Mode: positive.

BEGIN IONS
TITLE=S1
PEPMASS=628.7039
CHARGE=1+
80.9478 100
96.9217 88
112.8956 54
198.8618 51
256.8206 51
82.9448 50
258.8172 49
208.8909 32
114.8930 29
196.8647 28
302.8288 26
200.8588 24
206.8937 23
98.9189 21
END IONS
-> Reads as inorganic or metal-containing ion. Elutes at 36 s.

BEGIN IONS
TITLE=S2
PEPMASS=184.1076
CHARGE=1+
184.1080 100 C8H14N3O2+ (precursor)
142.9480 41
140.1181 33 C7H14N3+ loss of CO2
110.0838 29
123.0916 22 C7H11N2+ loss of CH3NO2
124.9374 14
58.0654 6 C3H8N+
82.9448 4
70.0652 3 C4H8N+
111.0916 2 C6H11N2+ loss of C2H3NO2
139.0869 2 C7H11N2O+ loss of CH3NO
164.9299 2
99.0914 2
END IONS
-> C8H14N3O2+; most likely C8H13N3O2 as [M+H]+. No structure assigned. Elutes at 36 s.
Structure candidates, most likely first: 0.14 2-amino-3-(2,3-dimethylimidazol-4-yl)propanoic acid, Cc1ncc(CC(N)C(=O)O)n1C as [M+H]+; 0.09 2-amino-3-(1,3-dimethylimidazol-1-ium-4-yl)propanoic acid, Cn1c[n+](C)cc1CC(N)C(=O)O as [M]+; 0.04 2-amino-3-(3,5-dimethylimidazol-4-yl)propanoic acid, Cc1ncn(C)c1CC(N)C(=O)O as [M+H]+; 0.03 2-amino-3-(3-ethylimidazol-4-yl)propanoic acid, CCn1cncc1CC(N)C(=O)O as [M+H]+; 0.70 something else

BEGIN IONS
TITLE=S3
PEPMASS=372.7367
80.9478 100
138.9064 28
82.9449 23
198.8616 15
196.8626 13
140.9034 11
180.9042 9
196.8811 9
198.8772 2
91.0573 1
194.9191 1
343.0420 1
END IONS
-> Reads as inorganic or metal-containing ion. Elutes at 37 s.

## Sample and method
Sample origin: Loxodonta africana
MS platform: Q Exactive
Extract: 50% methanol
Method: LC-MS/MS, Q Exactive, DDA
Material: feces
Study: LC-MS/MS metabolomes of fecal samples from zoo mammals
Keywords: Feces
Repository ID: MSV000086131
